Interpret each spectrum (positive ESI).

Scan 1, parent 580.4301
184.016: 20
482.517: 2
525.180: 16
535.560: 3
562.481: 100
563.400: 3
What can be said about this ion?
Tentative composition C30H63NO7P+. Much of the strong signal is not assigned to this ion. RT = 1993 s

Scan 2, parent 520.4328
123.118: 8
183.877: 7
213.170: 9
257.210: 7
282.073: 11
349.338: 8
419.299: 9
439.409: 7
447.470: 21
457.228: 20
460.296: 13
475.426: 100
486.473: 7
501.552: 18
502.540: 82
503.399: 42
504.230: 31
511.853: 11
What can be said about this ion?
Tentative composition C32H58NO4+. Much of the strong signal is not assigned to this ion. RT = 2369 s

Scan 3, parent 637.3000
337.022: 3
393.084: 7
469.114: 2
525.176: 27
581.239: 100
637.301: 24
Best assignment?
Neutral losses: C4H8 to 581.239. Formula: undetermined. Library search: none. RT = 1977 s

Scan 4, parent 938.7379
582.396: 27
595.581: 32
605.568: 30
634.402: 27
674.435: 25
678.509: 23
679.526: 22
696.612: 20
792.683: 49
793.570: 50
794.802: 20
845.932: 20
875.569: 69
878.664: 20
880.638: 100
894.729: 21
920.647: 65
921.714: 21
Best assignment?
Neutral losses: NH3 to 921.714, C6H10O4 to 792.683. Formula: undetermined. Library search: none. RT = 2297 s

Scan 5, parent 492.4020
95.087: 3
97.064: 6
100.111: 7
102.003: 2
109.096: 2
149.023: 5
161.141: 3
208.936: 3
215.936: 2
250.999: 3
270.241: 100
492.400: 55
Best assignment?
Formula candidates: C30H54NO4+, score 0.67. Top candidate: [M+H]+ of C30H53NO4. Under C30H54NO4+: fragments: 270.241 C16H32NO2+, 149.023 C8H5O3+, 100.111 C6H14N+, 97.064 C6H9O+. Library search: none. RT = 1967 s

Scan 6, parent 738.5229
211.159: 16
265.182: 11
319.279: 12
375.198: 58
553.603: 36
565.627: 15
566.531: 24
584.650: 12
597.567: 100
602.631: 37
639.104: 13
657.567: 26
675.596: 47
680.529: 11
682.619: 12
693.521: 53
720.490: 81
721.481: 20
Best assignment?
Tentative composition C38H77NO10P+. A better scan would help confirm this. RT = 2206 s

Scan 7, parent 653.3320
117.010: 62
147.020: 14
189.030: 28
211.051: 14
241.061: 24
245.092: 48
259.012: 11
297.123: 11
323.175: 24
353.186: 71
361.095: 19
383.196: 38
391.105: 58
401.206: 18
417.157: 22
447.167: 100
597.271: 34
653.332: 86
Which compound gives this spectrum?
Tentative composition C34H55O8P2+. RT = 2394 s.
Peak formulas, by exact mass: 653.332 = C34H55O8P2+ precursor; 597.271 = C30H47O8P2+; 447.167 = C20H33O7P2+; 417.157 = C19H31O6P2+; 391.105 = C16H25O7P2+; 383.196 = C20H32O5P+; 361.095 = C15H23O6P2+; 353.186 = C19H30O4P+; 323.175 = C18H28O3P+; 297.123 = C15H22O4P+; 259.012 = C6H13O7P2+; 245.092 = C11H18O4P+; 241.061 = C11H14O4P+; 211.051 = C10H12O3P+; 189.030 = C7H10O4P+; 147.020 = C5H8O3P+

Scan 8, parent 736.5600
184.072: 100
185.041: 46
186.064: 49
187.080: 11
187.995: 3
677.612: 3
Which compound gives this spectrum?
Tentative composition C43H79NO6P+. RT = 2933 s.
Peak formulas, by exact mass: 184.072 = C5H15NO4P+

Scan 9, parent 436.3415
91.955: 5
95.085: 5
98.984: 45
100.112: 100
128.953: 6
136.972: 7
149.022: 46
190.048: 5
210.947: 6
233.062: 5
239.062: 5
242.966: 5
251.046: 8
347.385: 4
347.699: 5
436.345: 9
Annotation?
Fragments with one fitting formula: 100.112 C6H14N+, 95.085 C7H11+. Formula: undetermined. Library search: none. RT = 1872 s

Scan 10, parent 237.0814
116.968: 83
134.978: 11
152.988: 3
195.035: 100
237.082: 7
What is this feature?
Likely calcium adduct ion: CaC8H21O3S+. RT = 2326 s

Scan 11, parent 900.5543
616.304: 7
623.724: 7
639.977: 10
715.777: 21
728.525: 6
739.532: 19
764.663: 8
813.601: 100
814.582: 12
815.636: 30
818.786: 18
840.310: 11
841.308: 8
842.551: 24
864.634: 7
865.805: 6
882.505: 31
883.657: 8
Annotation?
The ion is C47H83NO13P+. Another ion of the same compound would help confirm this. RT = 2163 s

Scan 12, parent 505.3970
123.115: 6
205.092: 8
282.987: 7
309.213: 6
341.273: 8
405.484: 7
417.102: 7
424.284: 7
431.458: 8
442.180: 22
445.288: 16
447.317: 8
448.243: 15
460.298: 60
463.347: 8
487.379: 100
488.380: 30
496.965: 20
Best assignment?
Tentative composition C30H53N2O4+. Much of the strong signal is not assigned to this ion. RT = 2734 s

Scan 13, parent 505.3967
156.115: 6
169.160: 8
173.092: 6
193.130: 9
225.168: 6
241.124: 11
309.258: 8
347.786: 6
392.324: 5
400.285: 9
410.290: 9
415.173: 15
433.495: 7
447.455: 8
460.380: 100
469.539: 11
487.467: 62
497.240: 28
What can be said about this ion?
Tentative composition C30H53N2O4+. A better scan would help confirm this. RT = 2344 s

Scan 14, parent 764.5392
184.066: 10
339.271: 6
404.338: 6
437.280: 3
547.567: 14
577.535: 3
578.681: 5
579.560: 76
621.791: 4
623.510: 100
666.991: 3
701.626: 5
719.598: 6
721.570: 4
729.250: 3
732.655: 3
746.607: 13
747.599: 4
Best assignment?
Tentative composition C40H79NO10P+. RT = 2122 s.
Peak formulas, by exact mass: 623.510 = C37H69NO6+•

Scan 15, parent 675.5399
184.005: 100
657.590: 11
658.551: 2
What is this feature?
Tentative composition C37H76N2O6P+. A better scan would help confirm this. RT = 2448 s

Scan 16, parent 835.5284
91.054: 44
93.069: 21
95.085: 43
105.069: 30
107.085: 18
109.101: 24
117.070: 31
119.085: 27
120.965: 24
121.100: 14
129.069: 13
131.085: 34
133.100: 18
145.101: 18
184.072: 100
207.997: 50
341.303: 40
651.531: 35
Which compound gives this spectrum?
Fragments with one fitting formula: 145.101 C11H13+, 133.100 C10H13+, 131.085 C10H11+, 129.069 C10H9+, 121.100 C9H13+, 119.085 C9H11+, 117.070 C9H9+, 109.101 C8H13+, 107.085 C8H11+, 105.069 C8H9+, 95.085 C7H11+, 93.069 C7H9+, 91.054 C7H7+. Formula: undetermined. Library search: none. RT = 2255 s

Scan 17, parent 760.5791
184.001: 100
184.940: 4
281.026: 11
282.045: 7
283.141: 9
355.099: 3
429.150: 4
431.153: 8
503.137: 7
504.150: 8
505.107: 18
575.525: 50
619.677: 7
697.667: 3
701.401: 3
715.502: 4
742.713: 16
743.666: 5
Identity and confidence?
A weak lead: PC 34:1, C42H82NO8P, [M+H]+. RT = 1866 s.
Peak formulas, by exact mass: 575.525 = C37H69NO3+•; 184.001 = C3H7NO6P+

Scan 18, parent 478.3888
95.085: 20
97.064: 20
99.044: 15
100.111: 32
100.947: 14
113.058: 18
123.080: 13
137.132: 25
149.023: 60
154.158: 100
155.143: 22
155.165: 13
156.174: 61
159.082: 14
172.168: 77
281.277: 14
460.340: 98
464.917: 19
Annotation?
Fragments with one fitting formula: 156.174 C10H22N+, 155.143 C10H19O+, 154.158 C10H20N+, 137.132 C10H17+, 123.080 C8H11O+, 100.111 C6H14N+, 95.085 C7H11+. Formula: undetermined. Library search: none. RT = 2420 s

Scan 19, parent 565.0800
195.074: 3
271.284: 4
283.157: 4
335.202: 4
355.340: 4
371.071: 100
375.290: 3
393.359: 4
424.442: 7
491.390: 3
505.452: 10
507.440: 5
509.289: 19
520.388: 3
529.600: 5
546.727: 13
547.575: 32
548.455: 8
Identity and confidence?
Tentatively dTDP-D-glucose, Cc1cn(C2CC(O)C(COP(=O)(O)OP(=O)(O)OC3OC(CO)C(O)C(O)C3O)O2)c(=O)[nH]c1=O or a related isomer (C16H26N2O16P2, [M+H]+). RT = 2065 s.
Structure candidates for C16H26N2O16P2 [M+H]+, most likely first: dTDP-D-glucose, Cc1cn(C2CC(O)C(COP(=O)(O)OP(=O)(O)OC3OC(CO)C(O)C(O)C3O)O2)c(=O)[nH]c1=O: 0.58; other: 0.42

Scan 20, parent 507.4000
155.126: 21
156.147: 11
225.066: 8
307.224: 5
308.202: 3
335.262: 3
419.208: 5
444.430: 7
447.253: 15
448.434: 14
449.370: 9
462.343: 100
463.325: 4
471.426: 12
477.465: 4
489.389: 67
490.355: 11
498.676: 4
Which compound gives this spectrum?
Neutral losses: HCl to 471.426, C2H7N to 462.343. Formula: undetermined. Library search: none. RT = 2296 s

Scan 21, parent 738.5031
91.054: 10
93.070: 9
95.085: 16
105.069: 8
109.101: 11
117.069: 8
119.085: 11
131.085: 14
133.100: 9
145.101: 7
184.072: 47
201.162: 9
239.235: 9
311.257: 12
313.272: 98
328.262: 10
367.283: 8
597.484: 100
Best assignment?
The ion is C41H73NO8P+. Class: Glycerophospholipids. RT = 2800 s.
Peak formulas, by exact mass: 367.283 = C22H39O4+; 328.262 = C22H34NO+; 313.272 = C19H37O3+; 311.257 = C19H35O3+; 239.235 = C16H31O+; 201.162 = C15H21+; 184.072 = C5H15NO4P+; 145.101 = C11H13+; 133.100 = C10H13+; 131.085 = C10H11+; 119.085 = C9H11+; 117.069 = C9H9+; 109.101 = C8H13+; 105.069 = C8H9+; 95.085 = C7H11+; 93.070 = C7H9+; 91.054 = C7H7+

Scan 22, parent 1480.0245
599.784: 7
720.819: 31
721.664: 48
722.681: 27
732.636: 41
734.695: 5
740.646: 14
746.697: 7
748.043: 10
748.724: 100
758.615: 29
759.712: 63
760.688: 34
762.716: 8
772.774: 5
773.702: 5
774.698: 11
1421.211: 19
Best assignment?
Tentative composition C82H149N2O16P2+. Another ion of the same compound would help confirm this. Much of the strong signal is not assigned to this ion. RT = 3014 s

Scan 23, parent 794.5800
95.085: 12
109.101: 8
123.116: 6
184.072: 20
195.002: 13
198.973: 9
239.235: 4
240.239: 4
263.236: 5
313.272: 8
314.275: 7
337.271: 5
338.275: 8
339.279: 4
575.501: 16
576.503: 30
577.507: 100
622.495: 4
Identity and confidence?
Fragments with one fitting formula: 123.116 C9H15+, 109.101 C8H13+, 95.085 C7H11+. Formula: undetermined. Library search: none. RT = 2349 s

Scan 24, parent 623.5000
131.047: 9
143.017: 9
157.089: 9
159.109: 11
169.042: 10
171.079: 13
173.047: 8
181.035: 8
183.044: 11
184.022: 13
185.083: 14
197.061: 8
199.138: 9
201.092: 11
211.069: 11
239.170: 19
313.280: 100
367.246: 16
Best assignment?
The ion is C41H67O4+. A better scan would help confirm this. Much of the strong signal is not assigned to this ion. RT = 2948 s

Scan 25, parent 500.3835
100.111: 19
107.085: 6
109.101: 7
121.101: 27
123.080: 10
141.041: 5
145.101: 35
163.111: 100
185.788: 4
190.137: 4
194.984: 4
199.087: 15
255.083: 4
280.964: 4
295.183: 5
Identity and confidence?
Fragments with one fitting formula: 163.111 C11H15O+, 145.101 C11H13+, 121.101 C9H13+, 109.101 C8H13+, 107.085 C8H11+, 100.111 C6H14N+. Formula candidates: C28H55NO4P+, score 0.47. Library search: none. RT = 2055 s

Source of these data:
Sample origin: Mus musculus
Mass spectrometer: LTQ Orbitrap Velos
Study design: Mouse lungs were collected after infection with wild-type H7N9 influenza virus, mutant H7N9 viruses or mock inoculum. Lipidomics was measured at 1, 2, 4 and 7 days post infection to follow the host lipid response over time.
Material: lung
Method: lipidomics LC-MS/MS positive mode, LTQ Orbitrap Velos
Time: 4 days
Dataset: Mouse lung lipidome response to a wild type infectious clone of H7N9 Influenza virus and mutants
